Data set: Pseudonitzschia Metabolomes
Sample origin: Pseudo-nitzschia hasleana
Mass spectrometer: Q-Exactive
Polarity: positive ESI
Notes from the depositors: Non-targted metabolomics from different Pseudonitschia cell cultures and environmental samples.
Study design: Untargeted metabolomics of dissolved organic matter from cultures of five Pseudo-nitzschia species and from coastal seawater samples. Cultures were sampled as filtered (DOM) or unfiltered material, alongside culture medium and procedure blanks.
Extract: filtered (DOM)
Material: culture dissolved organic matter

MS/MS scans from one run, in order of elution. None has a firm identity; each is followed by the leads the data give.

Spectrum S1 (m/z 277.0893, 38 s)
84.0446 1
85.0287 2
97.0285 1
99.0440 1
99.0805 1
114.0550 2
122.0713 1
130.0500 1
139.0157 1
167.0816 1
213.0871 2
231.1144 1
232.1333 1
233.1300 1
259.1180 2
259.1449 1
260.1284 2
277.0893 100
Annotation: Best ion formula, uncertain: C9H18NaO8+. Another ion of the same compound would help confirm this.

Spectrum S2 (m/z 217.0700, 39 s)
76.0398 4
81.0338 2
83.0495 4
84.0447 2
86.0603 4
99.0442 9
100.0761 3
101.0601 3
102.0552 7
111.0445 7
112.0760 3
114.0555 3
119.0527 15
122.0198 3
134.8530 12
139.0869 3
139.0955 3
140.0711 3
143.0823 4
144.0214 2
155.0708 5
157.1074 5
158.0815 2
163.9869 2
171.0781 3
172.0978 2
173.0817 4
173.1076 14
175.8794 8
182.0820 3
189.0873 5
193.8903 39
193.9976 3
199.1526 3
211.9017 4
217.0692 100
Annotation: Small ions: 155.0708 C8H11O3+, 140.0711 C7H10NO2+, 114.0555 C5H8NO2+, 112.0760 C6H10NO+, 111.0445 C6H7O2+, 101.0601 C5H9O2+, 99.0442 C5H7O2+, 86.0603 C4H8NO+, 83.0495 C5H7O+, 76.0398 C2H6NO2+.

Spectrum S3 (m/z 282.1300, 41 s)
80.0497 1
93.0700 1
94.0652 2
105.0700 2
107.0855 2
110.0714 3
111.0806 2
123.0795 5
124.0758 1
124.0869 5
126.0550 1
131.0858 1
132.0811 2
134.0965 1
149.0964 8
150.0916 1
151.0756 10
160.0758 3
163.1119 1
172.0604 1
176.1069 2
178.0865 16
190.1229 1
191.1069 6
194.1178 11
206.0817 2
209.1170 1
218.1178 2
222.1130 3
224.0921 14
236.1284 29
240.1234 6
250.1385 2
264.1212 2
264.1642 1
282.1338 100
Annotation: Small ions: 132.0811 C9H10N+, 131.0858 C10H11+, 111.0806 C7H11O+, 107.0855 C8H11+, 105.0700 C8H9+, 94.0652 C6H8N+.

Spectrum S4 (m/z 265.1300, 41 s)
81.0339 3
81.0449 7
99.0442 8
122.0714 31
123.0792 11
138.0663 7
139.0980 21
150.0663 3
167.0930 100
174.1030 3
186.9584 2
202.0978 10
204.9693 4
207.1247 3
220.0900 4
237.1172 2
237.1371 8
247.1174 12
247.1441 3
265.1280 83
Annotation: Ranked ion formulas (unconfirmed): C12H17N4O3+ (72% of fragment height). The first would be C12H16N4O3 as [M+H]+. If C12H17N4O3+: assigned ions: 202.0978 C11H12N3O+, 167.0930 C7H11N4O+, 139.0980 C6H11N4+, 138.0663 C6H8N3O+, 122.0714 C6H8N3+, 99.0442 C5H7O2+, 81.0449 C4H5N2+.

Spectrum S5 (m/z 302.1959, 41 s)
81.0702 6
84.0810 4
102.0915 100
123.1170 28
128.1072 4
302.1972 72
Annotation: [M+H]+ of C15H27NO5; a weak lead is CC1(C)CC(OC(=O)CCC(=O)O)CC(C)(C)N1CCO or something close to it. Estimated probability 0.52.
Possible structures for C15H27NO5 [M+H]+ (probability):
CC1(C)CC(OC(=O)CCC(=O)O)CC(C)(C)N1CCO: 0.38
CC1(C)CC(O)CC(C)(C)N1CCOC(=O)CCC(=O)O: 0.05
CCON1C(C)(C)CC(OC(=O)CCC(=O)O)CC1(C)C: 0.04
CC(O)N1C(C)(C)CC(OC(=O)CCC(=O)O)CC1(C)C: 0.03
not listed: 0.50
Peaks:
81.0702 C6H9+
84.0810 C5H10N+
102.0915 C5H12NO+
123.1170 C9H15+ (C6H13NO5 lost)
302.1972 precursor

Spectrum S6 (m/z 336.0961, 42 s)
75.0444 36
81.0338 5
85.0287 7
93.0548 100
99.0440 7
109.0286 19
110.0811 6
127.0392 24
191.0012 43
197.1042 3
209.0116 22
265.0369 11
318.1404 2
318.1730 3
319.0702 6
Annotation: [M+NH4]+ of C9H18O10S; a weak lead is O=S(=O)(O)CC1OC(OCC(O)CO)C(O)C(O)C1O or something close to it. Class: Glycerolipids. Estimated probability 0.68.
Possible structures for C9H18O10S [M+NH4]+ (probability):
O=S(=O)(O)CC1OC(OCC(O)CO)C(O)C(O)C1O: 0.68
O=S(=O)(O)CC1OC(OC(CO)CO)C(O)C(O)C1O: 0.09
not listed: 0.23
Peaks:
75.0444 C3H7O2+
81.0338 C5H5O+
85.0287 C4H5O2+
93.0548 C3H9O3+
99.0440 C5H7O2+
109.0286 C6H5O2+
127.0392 C6H7O3+
191.0012 C6H7O5S+ (C3H15NO5 lost)
209.0116 C6H9O6S+ (C3H13NO4 lost)
319.0702 C9H19O10S+ (NH3 lost)

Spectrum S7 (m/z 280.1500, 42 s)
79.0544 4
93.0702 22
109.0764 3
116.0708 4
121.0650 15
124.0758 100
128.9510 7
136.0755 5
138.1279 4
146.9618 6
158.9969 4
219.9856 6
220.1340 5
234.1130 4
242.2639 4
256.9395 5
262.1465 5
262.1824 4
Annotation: Ranked ion formulas (unconfirmed): C10H22N3O6+ (56% of fragment height). Small ions: 124.0758 C7H10NO+, 121.0650 C8H9O+, 93.0702 C7H9+.

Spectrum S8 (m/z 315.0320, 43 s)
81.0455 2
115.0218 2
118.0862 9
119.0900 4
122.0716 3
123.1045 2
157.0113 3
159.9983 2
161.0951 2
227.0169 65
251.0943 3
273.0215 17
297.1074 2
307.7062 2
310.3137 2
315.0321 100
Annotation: Mass differences fit C2H2O to 273.0215.
